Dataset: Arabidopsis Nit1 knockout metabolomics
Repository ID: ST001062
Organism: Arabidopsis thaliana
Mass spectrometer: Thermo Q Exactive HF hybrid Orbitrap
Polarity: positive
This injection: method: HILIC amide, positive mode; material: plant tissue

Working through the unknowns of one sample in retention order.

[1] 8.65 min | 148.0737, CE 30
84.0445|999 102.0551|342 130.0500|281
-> Small ions: 102.0551 C4H8NO2+, 84.0445 C4H6NO+. Possible markers: 84.0445 (glutamate or glutamine fragment). Formula: undetermined. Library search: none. The spectrum may be mixed.

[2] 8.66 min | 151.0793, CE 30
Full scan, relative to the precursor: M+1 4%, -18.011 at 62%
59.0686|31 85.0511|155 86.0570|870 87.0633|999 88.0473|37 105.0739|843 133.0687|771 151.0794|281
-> Precursor loses H2O to 133.0687, CH2O2 to 105.0739, CH2O2 + H2O to 87.0633. Formula: undetermined. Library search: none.

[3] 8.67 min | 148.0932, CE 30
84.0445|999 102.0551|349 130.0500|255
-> Formula: undetermined. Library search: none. The spectrum may be mixed.

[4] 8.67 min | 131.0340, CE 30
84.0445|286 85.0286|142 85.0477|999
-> C5H7O4+; most likely C5H6O4 as [M+H]+. No structure assigned. Some main peaks are unassigned, so the spectrum may be mixed. The spectrum may be mixed.

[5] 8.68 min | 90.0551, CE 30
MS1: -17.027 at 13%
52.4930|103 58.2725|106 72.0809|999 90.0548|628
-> Composition C3H8NO2+; not identified further. This scan alone may not settle the call. Some main peaks are unassigned, so the spectrum may be mixed.

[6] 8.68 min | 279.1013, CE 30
81.0336|496(C5H5O+) 84.0445|184(C4H6NO+) 88.0394|115(C3H6NO2+) 97.0285|372(C5H5O2+) 130.0499|999(C5H8NO3+) 142.0500|214(C6H8NO3+) 147.0475|544(C6H11O2S+) 147.0763|207(C5H11N2O3+) 159.0764|178(C6H11N2O3+) 179.0815|197(C9H11N2O2+) 180.0658|232(C9H10NO3+) 187.0714|109(C7H11N2O4+) 197.0923|119(C9H13N2O3+) 208.0605|432 213.0870|266(C9H13N2O4+) 214.0711|256(C9H12NO5+) 215.1028|716(C9H15N2O4+) 225.0870|293(C10H13N2O4+) 226.0710|291 243.0986|469(C10H15N2O5+) 261.0904|165(C10H17N2O4S+) 279.1011|389(precursor)
-> C10H19N2O5S+; most likely C10H18N2O5S as [M+H]+. No structure assigned. This scan alone may not settle the call. The spectrum may be mixed.

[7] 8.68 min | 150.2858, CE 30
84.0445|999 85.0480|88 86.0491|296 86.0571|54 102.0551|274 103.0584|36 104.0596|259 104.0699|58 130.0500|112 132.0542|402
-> Formula: undetermined. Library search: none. The spectrum may be mixed.

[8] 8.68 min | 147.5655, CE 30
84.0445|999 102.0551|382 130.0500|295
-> Formula: undetermined. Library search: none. The spectrum may be mixed.

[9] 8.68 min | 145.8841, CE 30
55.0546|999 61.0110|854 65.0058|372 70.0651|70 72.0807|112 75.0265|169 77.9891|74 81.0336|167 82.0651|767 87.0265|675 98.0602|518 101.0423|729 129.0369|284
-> Formula: undetermined. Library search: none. The spectrum may be mixed.

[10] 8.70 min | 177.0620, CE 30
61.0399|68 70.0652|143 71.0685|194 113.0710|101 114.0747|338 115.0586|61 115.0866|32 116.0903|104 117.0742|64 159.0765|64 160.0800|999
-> Composition C4H9N4O4+; not identified further. This scan alone may not settle the call. Some main peaks are unassigned, so the spectrum may be mixed. The spectrum may be mixed.

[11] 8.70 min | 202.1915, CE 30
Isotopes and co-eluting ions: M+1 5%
72.0809|999(C4H10N+) 114.0914|292(C6H12NO+) 126.1278|65(C8H16N+) 131.1179|239(C6H15N2O+) 138.1278|32 185.1649|792(C10H21N2O+) 202.1914|454(precursor)
-> Likely N-[4-(4-aminobutylamino)butyl]acetamide, CC(=O)NCCCCNCCCCN (C10H23N3O, [M+H]+). Likely class: Carboximidic acids and derivatives.
Chance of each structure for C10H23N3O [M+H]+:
  N-[4-(4-aminobutylamino)butyl]acetamide, CC(=O)NCCCCNCCCCN: 74%
  not listed: 26%

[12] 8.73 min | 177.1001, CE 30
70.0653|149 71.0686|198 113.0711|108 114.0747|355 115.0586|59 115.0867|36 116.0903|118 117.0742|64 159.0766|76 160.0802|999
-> Composition C8H14N2NaO+; not identified further. Another ion of the same compound would help confirm this. Some main peaks are unassigned, so the spectrum may be mixed. The spectrum may be mixed.

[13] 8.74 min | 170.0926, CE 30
109.0761|145(C6H9N2+) 124.0870|999(C6H10N3+) 170.0926|416(precursor)
-> Likely 1-Methyl-L-histidine, Cn1cnc(CC(N)C(=O)O)c1 (C7H11N3O2, [M+H]+). Likely class: Carboxylic acids and derivatives.
Chance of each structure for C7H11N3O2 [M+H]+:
  1-Methyl-L-histidine, Cn1cnc(CC(N)C(=O)O)c1: 79%
  3-methylhistidine, Cn1cncc1CC(N)C(=O)O: 4%
  not listed: 17%

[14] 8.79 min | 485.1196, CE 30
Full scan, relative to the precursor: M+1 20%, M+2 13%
70.0653|76(C4H8N+) 72.0809|239(C4H10N+) 76.0216|419(C2H6NS+) 114.0373|546(C5H8NS+) 119.0527|129(C5H11OS+) 130.0499|83(C5H8NO3+) 136.0791|947(C5H14NOS+) 144.0115|96(C5H6NO2S+) 145.0608|211(C5H9N2O3+) 153.0659|76(C7H9N2O2+) 162.0220|542(C5H8NO3S+) 172.0250|227 178.0356|401 179.0486|999 199.0715|412(C8H11N2O4+) 233.0592|224 236.0234|114(C7H10NO6S+) 245.0595|77(C9H13N2O4S+) 308.0912|262(C10H18N3O6S+) 356.0768|201(C11H22N3O4S3+) 410.0874|160(C14H24N3O5S3+) 485.1192|171(precursor)
-> [M+H]+ of C16H28N4O7S3; a weak lead is Sulforaphane-glutathione, C[S+]([O-])CCCCN=C(S)SCC(NC(=O)CCC(N)C(=O)O)C(=O)NCC(=O)O or something close to it. Likely class: Carboxylic acids and derivatives.
Chance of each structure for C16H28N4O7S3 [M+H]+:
  Sulforaphane-glutathione, C[S+]([O-])CCCCN=C(S)SCC(NC(=O)CCC(N)C(=O)O)C(=O)NCC(=O)O: 68%
  not listed: 32%

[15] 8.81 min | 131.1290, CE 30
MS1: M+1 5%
60.0559|441 72.0809|999(C4H10N+) 97.0760|48 114.1027|331(C5H12N3+) 131.1291|175(precursor)
-> [M+H]+ of C5H14N4; best candidate, uncertain: Agmatine, N=C(N)NCCCCN. Likely class: Organonitrogen compounds.
Chance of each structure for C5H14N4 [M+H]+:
  Agmatine, N=C(N)NCCCCN: 58%
  not listed: 42%
